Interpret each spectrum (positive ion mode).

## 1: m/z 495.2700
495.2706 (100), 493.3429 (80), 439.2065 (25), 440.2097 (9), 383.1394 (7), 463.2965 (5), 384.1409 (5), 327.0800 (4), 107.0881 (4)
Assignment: Composition C30H40O4P+; not identified further. This scan alone may not settle the call. Observed at 8.0 min.

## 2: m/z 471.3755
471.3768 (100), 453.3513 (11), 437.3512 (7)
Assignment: Best ion formula, uncertain: C29H52NaO3+. This ion alone may not settle the call. Observed at 7.9 min.

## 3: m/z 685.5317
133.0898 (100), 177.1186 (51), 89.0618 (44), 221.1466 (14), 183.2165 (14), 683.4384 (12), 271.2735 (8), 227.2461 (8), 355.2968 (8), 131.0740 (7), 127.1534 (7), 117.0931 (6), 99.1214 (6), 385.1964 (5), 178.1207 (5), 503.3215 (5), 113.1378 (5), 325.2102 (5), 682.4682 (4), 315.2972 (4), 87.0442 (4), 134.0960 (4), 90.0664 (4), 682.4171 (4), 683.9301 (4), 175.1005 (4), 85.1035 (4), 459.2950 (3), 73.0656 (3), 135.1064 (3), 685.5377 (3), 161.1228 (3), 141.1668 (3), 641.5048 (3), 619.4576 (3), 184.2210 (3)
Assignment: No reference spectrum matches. No confident formula. Low-mass fragments fit 117.0931 C6H13O2+, 89.0618 C4H9O2+. Commonly read as 89.0618 (polyethylene glycol unit), though other structures fit. Observed at 7.4 min.

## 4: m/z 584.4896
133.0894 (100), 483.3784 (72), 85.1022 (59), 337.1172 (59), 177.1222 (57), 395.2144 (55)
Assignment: Best ion formula, uncertain: C34H66NO6+. Observed at 8.0 min.

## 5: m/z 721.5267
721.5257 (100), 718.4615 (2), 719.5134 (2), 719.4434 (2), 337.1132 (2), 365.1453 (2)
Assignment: Best ion formula, uncertain: C40H74NaO9+. This ion alone may not settle the call. Observed at 7.9 min.

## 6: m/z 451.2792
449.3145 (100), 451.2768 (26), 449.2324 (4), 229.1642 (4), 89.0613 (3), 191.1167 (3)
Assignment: Best ion formula, uncertain: C27H40NaO4+. This ion alone may not settle the call. Much of the strong signal is not assigned to this ion. Observed at 7.9 min.

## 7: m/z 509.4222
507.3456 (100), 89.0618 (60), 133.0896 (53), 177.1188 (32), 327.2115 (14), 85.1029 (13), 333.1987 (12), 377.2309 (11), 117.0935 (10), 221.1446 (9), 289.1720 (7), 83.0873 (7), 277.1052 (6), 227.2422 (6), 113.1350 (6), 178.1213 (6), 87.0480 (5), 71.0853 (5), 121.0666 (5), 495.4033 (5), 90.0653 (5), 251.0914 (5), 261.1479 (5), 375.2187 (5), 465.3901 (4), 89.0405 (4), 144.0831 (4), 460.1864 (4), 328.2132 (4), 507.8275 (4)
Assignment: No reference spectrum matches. No confident formula. Low-mass fragments fit 85.1029 C6H13+, 83.0873 C6H11+, 71.0853 C5H11+. Observed at 7.3 min.

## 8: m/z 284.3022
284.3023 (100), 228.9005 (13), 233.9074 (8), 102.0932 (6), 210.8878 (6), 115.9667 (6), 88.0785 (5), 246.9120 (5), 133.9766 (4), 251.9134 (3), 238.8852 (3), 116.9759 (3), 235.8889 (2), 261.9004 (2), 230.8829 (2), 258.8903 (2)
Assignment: Reads as inorganic or metal-containing ion. Observed at 8.4 min.

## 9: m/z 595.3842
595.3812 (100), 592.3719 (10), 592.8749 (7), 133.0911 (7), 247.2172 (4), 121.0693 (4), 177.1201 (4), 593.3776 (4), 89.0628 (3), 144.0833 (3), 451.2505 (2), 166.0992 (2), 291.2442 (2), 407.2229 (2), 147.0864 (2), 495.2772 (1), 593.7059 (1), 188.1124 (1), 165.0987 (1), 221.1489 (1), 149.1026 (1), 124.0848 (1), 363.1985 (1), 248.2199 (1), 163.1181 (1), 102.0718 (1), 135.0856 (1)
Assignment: Best ion formula, uncertain: C31H56NaO9+. This scan alone may not settle the call. Observed at 7.0 min.

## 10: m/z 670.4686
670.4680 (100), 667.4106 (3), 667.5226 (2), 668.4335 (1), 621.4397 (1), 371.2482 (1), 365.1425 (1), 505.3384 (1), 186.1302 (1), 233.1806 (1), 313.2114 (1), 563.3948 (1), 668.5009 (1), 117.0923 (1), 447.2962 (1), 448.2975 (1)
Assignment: Best ion formula, uncertain: C38H65NNaO7+. This ion alone may not settle the call. Observed at 8.7 min.
Fragment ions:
117.0923 C6H13O2+
186.1302 C13H16N+
313.2114 C19H30NaO2+
670.4680 C38H65NNaO7+ precursor

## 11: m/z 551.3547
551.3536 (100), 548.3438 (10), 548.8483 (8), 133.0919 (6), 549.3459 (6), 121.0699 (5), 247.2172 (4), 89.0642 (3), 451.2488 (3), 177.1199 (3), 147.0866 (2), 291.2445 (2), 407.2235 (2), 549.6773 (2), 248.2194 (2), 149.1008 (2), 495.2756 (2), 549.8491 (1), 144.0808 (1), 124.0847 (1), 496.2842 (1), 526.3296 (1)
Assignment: Best ion formula, uncertain: C29H52NaO8+. This ion alone may not settle the call. Observed at 7.0 min.

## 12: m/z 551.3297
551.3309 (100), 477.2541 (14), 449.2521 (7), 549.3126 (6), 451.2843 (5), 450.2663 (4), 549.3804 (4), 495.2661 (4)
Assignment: Best ion formula, uncertain: C33H44FN2O4+. This scan alone may not settle the call. Observed at 8.4 min.
Ranked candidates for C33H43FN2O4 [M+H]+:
Cc1nc2c(cc(C3CCC(C)(C)CC3)n2C)c(-c2cc(F)c3c(c2C)CCCO3)c1C(OC(C)(C)C)C(=O)O, p=27%
something else, p=73%
Fragment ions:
449.2521 C29H34FO3+
450.2663 C28H36NO4+
451.2843 C29H39O4+
477.2541 C29H34FN2O3+ (C4H10O lost)
495.2661 C29H36FN2O4+ (C4H8 lost)
551.3309 C33H44FN2O4+ precursor

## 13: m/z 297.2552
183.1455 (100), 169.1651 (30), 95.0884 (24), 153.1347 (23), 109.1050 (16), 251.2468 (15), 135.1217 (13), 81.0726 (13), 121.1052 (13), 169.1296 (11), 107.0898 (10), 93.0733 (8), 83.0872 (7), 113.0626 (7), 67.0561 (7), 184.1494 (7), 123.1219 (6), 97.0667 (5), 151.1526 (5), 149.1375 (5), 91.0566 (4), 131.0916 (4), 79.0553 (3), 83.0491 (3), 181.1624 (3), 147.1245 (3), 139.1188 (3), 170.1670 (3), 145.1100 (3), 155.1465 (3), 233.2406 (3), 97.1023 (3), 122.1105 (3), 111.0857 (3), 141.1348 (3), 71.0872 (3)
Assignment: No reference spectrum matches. No confident formula. Low-mass fragments fit 83.0872 C6H11+, 67.0561 C5H7+. Observed at 7.0 min.

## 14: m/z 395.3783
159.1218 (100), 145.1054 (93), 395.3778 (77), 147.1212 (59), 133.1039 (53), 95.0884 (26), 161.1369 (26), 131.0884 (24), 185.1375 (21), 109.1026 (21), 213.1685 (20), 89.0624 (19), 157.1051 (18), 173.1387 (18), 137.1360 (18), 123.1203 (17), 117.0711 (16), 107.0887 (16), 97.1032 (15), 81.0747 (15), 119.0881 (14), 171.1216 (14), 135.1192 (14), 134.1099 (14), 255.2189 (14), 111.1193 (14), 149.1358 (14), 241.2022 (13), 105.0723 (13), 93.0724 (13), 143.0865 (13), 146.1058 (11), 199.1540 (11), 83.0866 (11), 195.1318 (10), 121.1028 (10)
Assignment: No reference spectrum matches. No confident formula. Low-mass fragments fit 121.1028 C9H13+, 109.1026 C8H13+, 97.1032 C7H13+, 83.0866 C6H11+. Observed at 7.7 min.

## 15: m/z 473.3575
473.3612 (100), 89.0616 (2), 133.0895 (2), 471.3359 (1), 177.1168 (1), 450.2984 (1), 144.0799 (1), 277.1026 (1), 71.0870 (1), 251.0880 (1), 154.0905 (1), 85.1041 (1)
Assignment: Best ion formula, uncertain: C30H49O4+. This scan alone may not settle the call. Observed at 7.3 min.

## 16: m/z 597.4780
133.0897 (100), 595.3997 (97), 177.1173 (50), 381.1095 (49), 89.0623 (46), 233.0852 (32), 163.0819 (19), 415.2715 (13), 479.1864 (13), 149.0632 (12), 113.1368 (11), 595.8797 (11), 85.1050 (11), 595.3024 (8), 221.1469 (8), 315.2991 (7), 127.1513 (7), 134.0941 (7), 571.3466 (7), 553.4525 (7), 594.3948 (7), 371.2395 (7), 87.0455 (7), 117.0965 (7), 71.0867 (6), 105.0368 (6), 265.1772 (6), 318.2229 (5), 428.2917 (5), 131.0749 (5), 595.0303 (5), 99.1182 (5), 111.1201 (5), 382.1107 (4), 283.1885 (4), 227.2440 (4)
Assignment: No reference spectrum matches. No confident formula. Low-mass fragments fit 87.0455 C4H7O2+, 71.0867 C5H11+. Observed at 7.3 min.

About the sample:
Organism or sample type: Homo sapiens
Acquired on: maXis
Preparation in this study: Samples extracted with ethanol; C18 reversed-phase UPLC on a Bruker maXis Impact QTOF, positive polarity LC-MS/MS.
Method: C18 RP-UPLC maXis Impact positive mode
Material: skin swab
Clinical group: healthy late preterm infant
